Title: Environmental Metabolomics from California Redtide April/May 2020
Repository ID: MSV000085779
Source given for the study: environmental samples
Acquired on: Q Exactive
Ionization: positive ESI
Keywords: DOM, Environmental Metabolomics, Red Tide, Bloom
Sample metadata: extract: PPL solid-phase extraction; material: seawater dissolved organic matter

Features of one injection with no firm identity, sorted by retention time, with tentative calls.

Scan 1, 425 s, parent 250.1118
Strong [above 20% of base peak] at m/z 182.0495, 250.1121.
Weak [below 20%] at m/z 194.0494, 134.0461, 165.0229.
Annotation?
[M+H]+ of C11H15N5S; best candidate, uncertain: N-(3-methylbut-2-enyl)-2-methylsulfanyl-7H-purin-6-amine, CSc1nc(NCC=C(C)C)c2[nH]cnc2n1. Estimated probability 0.61.
Peak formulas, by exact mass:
  250.1121: C11H16N5S+ precursor
  194.0494: C7H8N5S+ (C4H8 lost)
  182.0495: C6H8N5S+ (C5H8 lost)
  134.0461: C5H4N5+
Structure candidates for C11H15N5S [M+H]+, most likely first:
  N-(3-methylbut-2-enyl)-2-methylsulfanyl-7H-purin-6-amine, CSc1nc(NCC=C(C)C)c2[nH]cnc2n1, p=61%
  not listed, p=39%

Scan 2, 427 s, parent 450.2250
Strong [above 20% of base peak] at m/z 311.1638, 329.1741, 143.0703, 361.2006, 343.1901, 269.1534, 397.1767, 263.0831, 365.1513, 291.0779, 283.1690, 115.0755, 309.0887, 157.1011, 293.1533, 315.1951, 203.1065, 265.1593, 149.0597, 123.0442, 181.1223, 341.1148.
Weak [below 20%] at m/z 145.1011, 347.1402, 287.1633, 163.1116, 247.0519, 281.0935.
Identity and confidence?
Reads as calcium adduct ion (CaC18H38N2O8+). Estimated probability 0.58.

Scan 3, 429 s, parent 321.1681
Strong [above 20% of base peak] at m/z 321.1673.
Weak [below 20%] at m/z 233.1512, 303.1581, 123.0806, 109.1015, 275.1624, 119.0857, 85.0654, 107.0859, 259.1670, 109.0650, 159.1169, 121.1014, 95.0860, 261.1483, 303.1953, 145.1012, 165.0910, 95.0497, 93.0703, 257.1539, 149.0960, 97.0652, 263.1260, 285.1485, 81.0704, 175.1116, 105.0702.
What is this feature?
Ion formula probably C16H26NaO5+. Estimated probability 0.72.
Peak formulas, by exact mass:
  321.1673: C16H26NaO5+ precursor
  303.1581: C16H24NaO4+ (H2O lost)
  275.1624: C15H24NaO3+ (CH2O2 lost)
  263.1260: C13H20NaO4+ (C3H6O lost)
  261.1483: C16H21O3+ (H5NaO2 lost)
  259.1670: C15H24NaO2+ (CH2O3 lost)
  233.1512: C13H22NaO2+ (C3H4O3 lost)
  175.1116: C12H15O+
  165.0910: C10H13O2+
  159.1169: C12H15+
  149.0960: C10H13O+
  119.0857: C9H11+
  109.1015: C8H13+
  109.0650: C7H9O+
  107.0859: C8H11+
  105.0702: C8H9+
  97.0652: C6H9O+
  95.0860: C7H11+
  95.0497: C6H7O+
  93.0703: C7H9+
  85.0654: C5H9O+
  81.0704: C6H9+

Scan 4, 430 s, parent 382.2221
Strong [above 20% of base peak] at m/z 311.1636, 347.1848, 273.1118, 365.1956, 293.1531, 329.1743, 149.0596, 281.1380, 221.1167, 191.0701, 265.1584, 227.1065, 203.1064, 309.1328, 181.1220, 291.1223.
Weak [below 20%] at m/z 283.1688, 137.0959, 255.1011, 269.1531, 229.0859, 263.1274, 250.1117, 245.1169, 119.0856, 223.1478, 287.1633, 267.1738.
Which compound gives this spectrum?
C20H32NO6+; most likely C20H28O6 as [M+NH4]+. No structure assigned.

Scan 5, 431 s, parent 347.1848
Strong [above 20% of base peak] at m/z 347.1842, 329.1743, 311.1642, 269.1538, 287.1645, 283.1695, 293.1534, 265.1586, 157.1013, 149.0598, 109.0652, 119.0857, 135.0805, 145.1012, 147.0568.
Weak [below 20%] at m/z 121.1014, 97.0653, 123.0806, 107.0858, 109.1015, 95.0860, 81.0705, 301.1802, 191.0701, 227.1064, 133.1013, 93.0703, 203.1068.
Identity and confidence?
Ion formula C20H27O5+; adduct and structure open. Estimated probability 0.99.
Peak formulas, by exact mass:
  347.1842: C20H27O5+ precursor
  311.1642: C20H23O3+ (2 H2O lost)
  301.1802: C19H25O3+ (CH2O2 lost)
  293.1534: C20H21O2+ (3 H2O lost)
  287.1645: C18H23O3+ (C2H4O2 lost)
  283.1695: C19H23O2+ (CH2O2 + H2O lost)
  269.1538: C18H21O2+ (C2H6O3 lost)
  265.1586: C19H21O+ (CH6O4 lost)
  227.1064: C15H15O2+
  203.1068: C13H15O2+
  191.0701: C11H11O3+
  157.1013: C12H13+
  149.0598: C9H9O2+
  119.0857: C9H11+
  109.1015: C8H13+
  109.0652: C7H9O+
  107.0858: C8H11+
  97.0653: C6H9O+
  95.0860: C7H11+
  93.0703: C7H9+
  81.0705: C6H9+

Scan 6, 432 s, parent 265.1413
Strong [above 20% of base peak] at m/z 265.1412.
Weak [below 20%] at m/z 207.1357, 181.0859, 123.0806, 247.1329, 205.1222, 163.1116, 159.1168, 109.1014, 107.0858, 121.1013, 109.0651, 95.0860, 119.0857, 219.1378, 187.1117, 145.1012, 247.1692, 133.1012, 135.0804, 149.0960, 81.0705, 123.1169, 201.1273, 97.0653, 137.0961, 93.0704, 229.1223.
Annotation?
C13H22NaO4+; most likely C13H22O4 as [M+Na]+. No structure assigned. Another ion of the same compound would help confirm this. Estimated probability 0.76.
Peak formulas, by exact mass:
  265.1412: C13H22NaO4+ precursor
  207.1357: C11H20NaO2+ (C2H2O2 lost)
  205.1222: C13H17O2+ (H5NaO2 lost)
  187.1117: C13H15O+ (H7NaO3 lost)
  181.0859: C10H13O3+ (C3H9NaO lost)
  163.1116: C11H15O+
  159.1168: C12H15+
  149.0960: C10H13O+
  123.1169: C9H15+
  119.0857: C9H11+
  109.1014: C8H13+
  109.0651: C7H9O+
  107.0858: C8H11+
  97.0653: C6H9O+
  95.0860: C7H11+
  93.0704: C7H9+
  81.0705: C6H9+

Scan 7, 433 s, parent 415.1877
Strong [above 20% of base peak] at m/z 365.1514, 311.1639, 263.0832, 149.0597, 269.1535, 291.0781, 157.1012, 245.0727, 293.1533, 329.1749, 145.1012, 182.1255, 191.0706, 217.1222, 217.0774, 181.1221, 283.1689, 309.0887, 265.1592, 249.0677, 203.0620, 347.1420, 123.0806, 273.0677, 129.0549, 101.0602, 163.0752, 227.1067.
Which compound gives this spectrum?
Reads as calcium adduct ion (CaC18H33NO7+). Estimated probability 0.55.

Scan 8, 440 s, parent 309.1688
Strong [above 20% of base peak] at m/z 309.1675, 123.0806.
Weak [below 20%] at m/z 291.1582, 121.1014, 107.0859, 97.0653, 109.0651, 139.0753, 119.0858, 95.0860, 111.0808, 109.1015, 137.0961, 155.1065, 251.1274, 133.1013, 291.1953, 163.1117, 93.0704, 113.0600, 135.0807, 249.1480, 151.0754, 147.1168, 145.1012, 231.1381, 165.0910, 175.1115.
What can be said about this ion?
Precursor loses H2O to 291.1582, C2H4O2 to 249.1480, C6H10O4 to 163.1117, C6H10O5 to 147.1168. Fragments with one fitting formula: 163.1117 C11H15O+, 147.1168 C11H15+, 119.0858 C9H11+, 113.0600 C6H9O2+, 111.0808 C7H11O+, 109.1015 C8H13+, 109.0651 C7H9O+, 107.0859 C8H11+, 97.0653 C6H9O+, 95.0860 C7H11+, 93.0704 C7H9+.

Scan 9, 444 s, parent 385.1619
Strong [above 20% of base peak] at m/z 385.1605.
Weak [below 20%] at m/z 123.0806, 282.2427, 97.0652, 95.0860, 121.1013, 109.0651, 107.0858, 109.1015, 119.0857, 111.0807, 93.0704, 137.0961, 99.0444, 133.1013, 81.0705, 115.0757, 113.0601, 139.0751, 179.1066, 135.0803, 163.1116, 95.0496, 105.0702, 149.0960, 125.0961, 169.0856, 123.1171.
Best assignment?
Fragments with one fitting formula: 149.0960 C10H13O+, 125.0961 C8H13O+, 123.1171 C9H15+, 119.0857 C9H11+, 115.0757 C6H11O2+, 113.0601 C6H9O2+, 111.0807 C7H11O+, 109.1015 C8H13+, 109.0651 C7H9O+, 107.0858 C8H11+, 105.0702 C8H9+, 99.0444 C5H7O2+, 97.0652 C6H9O+, 95.0860 C7H11+, 95.0496 C6H7O+, 93.0704 C7H9+, 81.0705 C6H9+.

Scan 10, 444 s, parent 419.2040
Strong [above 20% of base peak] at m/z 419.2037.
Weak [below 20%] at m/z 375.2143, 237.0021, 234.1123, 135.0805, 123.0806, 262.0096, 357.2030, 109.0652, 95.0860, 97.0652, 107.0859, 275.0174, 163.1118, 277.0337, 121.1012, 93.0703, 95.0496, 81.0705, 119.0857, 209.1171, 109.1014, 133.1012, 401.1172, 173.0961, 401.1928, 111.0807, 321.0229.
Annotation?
Ion formula probably C21H32NaO7+. Another ion of the same compound would help confirm this. Estimated probability 0.65.
Peak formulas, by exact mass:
  419.2037: C21H32NaO7+ precursor
  375.2143: C20H32NaO5+ (CO2 lost)
  237.0021: C8H6NaO7+
  209.1171: C12H17O3+
  173.0961: C12H13O+
  163.1118: C11H15O+
  119.0857: C9H11+
  111.0807: C7H11O+
  109.1014: C8H13+
  109.0652: C7H9O+
  107.0859: C8H11+
  97.0652: C6H9O+
  95.0860: C7H11+
  95.0496: C6H7O+
  93.0703: C7H9+
  81.0705: C6H9+

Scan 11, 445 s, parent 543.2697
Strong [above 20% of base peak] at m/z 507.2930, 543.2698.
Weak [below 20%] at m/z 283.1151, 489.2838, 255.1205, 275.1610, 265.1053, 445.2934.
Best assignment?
Ion formula probably C26H45ClNaO8+. Estimated probability 0.68.
Peak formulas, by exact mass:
  543.2698: C26H45ClNaO8+ precursor
  507.2930: C26H44NaO8+ (HCl lost)
  283.1151: C12H20NaO6+

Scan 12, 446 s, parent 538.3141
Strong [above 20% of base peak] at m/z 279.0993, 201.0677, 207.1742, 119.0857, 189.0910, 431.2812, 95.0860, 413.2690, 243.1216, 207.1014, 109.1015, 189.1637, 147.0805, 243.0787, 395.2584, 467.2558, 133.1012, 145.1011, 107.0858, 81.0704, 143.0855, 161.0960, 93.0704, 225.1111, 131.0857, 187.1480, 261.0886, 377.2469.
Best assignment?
Fragments with one fitting formula: 147.0805 C10H11O+, 143.0855 C11H11+, 131.0857 C10H11+, 119.0857 C9H11+, 109.1015 C8H13+, 107.0858 C8H11+, 95.0860 C7H11+, 93.0704 C7H9+, 81.0704 C6H9+. Tentative formulas, best first: C25H49NO9P+ (95% of fragment height).

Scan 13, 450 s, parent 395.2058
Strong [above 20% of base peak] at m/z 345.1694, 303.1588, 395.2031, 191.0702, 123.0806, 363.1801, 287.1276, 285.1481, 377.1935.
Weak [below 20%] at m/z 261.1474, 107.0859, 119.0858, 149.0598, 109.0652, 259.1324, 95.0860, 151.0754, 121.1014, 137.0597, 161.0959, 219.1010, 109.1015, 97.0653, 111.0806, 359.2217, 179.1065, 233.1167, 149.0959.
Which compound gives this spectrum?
Precursor loses CH4O to 363.1801. Fragments with one fitting formula: 119.0858 C9H11+, 111.0806 C7H11O+, 109.1015 C8H13+, 109.0652 C7H9O+, 107.0859 C8H11+, 97.0653 C6H9O+, 95.0860 C7H11+.

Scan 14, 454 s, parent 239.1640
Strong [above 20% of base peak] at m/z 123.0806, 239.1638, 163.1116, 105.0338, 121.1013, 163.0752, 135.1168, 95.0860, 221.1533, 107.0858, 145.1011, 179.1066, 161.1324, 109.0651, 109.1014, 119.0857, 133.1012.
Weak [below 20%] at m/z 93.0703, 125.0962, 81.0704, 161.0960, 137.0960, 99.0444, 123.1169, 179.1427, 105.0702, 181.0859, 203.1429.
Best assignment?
C14H23O3+; most likely C14H22O3 as [M+H]+. No structure assigned. Estimated probability 0.89.
Peak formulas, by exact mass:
  239.1638: C14H23O3+ precursor
  221.1533: C14H21O2+ (H2O lost)
  203.1429: C14H19O+ (2 H2O lost)
  181.0859: C10H13O3+ (C4H10 lost)
  179.1427: C12H19O+ (C2H4O2 lost)
  179.1066: C11H15O2+ (C3H8O lost)
  163.1116: C11H15O+ (C3H8O2 lost)
  161.1324: C12H17+ (C2H6O3 lost)
  161.0960: C11H13O+ (C3H10O2 lost)
  125.0962: C8H13O+
  123.1169: C9H15+
  119.0857: C9H11+
  109.1014: C8H13+
  109.0651: C7H9O+
  107.0858: C8H11+
  105.0702: C8H9+
  105.0338: C7H5O+
  99.0444: C5H7O2+
  95.0860: C7H11+
  93.0703: C7H9+
  81.0704: C6H9+

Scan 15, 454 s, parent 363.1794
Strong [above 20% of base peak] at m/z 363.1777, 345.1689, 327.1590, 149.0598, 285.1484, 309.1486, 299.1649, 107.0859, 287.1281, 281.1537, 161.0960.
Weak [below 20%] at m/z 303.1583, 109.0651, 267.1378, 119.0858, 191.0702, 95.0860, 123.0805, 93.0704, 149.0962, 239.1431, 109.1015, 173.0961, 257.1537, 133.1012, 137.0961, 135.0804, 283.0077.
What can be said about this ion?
Precursor loses H2O to 345.1689, 2 H2O to 327.1590, 3 H2O to 309.1486, CH2O2 + H2O to 299.1649. Fragments with one fitting formula: 173.0961 C12H13O+, 149.0962 C10H13O+, 119.0858 C9H11+, 109.1015 C8H13+, 109.0651 C7H9O+, 107.0859 C8H11+, 95.0860 C7H11+, 93.0704 C7H9+.

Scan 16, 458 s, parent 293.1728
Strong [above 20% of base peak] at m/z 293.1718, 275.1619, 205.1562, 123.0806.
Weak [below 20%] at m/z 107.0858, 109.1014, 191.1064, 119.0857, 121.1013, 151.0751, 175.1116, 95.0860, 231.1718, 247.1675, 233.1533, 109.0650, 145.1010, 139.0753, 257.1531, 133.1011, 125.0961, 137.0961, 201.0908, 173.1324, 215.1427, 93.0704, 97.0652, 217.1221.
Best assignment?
Ion formula probably C15H26NaO4+. A better scan would help confirm this. Estimated probability 0.72.
Peak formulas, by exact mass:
  293.1718: C15H26NaO4+ precursor
  275.1619: C15H24NaO3+ (H2O lost)
  247.1675: C14H24NaO2+ (CH2O2 lost)
  233.1533: C15H21O2+ (H5NaO2 lost)
  231.1718: C14H24NaO+ (CH2O3 lost)
  215.1427: C15H19O+ (H7NaO3 lost)
  205.1562: C12H22NaO+ (C3H4O3 lost)
  191.1064: C12H15O2+
  175.1116: C12H15O+
  173.1324: C13H17+
  151.0751: C9H11O2+
  139.0753: C8H11O2+
  125.0961: C8H13O+
  119.0857: C9H11+
  109.1014: C8H13+
  109.0650: C7H9O+
  107.0858: C8H11+
  97.0652: C6H9O+
  95.0860: C7H11+
  93.0704: C7H9+

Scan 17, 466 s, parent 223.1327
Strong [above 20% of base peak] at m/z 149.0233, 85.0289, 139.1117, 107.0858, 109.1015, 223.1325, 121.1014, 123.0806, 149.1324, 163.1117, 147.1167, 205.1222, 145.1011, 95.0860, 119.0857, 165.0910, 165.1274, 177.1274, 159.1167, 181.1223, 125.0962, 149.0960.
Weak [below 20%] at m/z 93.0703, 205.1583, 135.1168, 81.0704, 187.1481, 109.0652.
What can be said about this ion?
Ion formula C13H19O3+; adduct and structure open. Estimated probability 1.00.
Peak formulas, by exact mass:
  223.1325: C13H19O3+ precursor
  205.1222: C13H17O2+ (H2O lost)
  181.1223: C11H17O2+ (C2H2O lost)
  177.1274: C12H17O+ (CH2O2 lost)
  165.1274: C11H17O+ (C2H2O2 lost)
  165.0910: C10H13O2+ (C3H6O lost)
  163.1117: C11H15O+ (C2H4O2 lost)
  159.1167: C12H15+ (CH2O2 + H2O lost)
  149.1324: C11H17+ (C2H2O3 lost)
  149.0960: C10H13O+ (C3H6O2 lost)
  147.1167: C11H15+ (C2H4O3 lost)
  139.1117: C9H15O+ (C4H4O2 lost)
  125.0962: C8H13O+ (C5H6O2 lost)
  119.0857: C9H11+
  109.1015: C8H13+
  109.0652: C7H9O+
  107.0858: C8H11+
  95.0860: C7H11+
  93.0703: C7H9+
  85.0289: C4H5O2+
  81.0704: C6H9+

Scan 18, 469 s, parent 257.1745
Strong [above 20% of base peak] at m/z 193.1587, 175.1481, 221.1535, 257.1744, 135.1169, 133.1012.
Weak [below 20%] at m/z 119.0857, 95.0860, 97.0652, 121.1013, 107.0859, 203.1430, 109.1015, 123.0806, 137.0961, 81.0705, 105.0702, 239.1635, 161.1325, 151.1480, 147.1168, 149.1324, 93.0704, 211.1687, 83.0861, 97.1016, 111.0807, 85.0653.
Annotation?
A weak lead: FA 14:2;O2, C14H24O4, [M+H]+. Estimated probability 0.64.
Peak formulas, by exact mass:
  257.1744: C14H25O4+ precursor
  221.1535: C14H21O2+ (2 H2O lost)
  203.1430: C14H19O+ (3 H2O lost)
  193.1587: C13H21O+ (CH2O2 + H2O lost)
  175.1481: C13H19+ (CH6O4 lost)
  161.1325: C12H17+ (C2H8O4 lost)
  151.1480: C11H19+
  149.1324: C11H17+
  147.1168: C11H15+
  119.0857: C9H11+
  111.0807: C7H11O+
  109.1015: C8H13+
  107.0859: C8H11+
  105.0702: C8H9+
  97.1016: C7H13+
  97.0652: C6H9O+
  95.0860: C7H11+
  93.0704: C7H9+
  85.0653: C5H9O+
  83.0861: C6H11+
  81.0705: C6H9+

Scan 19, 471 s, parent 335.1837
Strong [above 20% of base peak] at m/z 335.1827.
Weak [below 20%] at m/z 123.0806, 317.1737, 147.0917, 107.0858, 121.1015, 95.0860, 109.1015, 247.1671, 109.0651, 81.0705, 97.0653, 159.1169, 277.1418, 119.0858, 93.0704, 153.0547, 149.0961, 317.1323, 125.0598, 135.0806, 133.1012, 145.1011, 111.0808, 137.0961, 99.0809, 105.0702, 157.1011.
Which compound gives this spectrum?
Ion formula probably C17H28NaO5+. Estimated probability 0.72.
Peak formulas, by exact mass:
  335.1827: C17H28NaO5+ precursor
  317.1737: C17H26NaO4+ (H2O lost)
  277.1418: C14H22NaO4+ (C3H6O lost)
  247.1671: C14H24NaO2+ (C3H4O3 lost)
  159.1169: C12H15+
  157.1011: C12H13+
  153.0547: C8H9O3+
  149.0961: C10H13O+
  125.0598: C7H9O2+
  119.0858: C9H11+
  111.0808: C7H11O+
  109.1015: C8H13+
  109.0651: C7H9O+
  107.0858: C8H11+
  105.0702: C8H9+
  99.0809: C6H11O+
  97.0653: C6H9O+
  95.0860: C7H11+
  93.0704: C7H9+
  81.0705: C6H9+
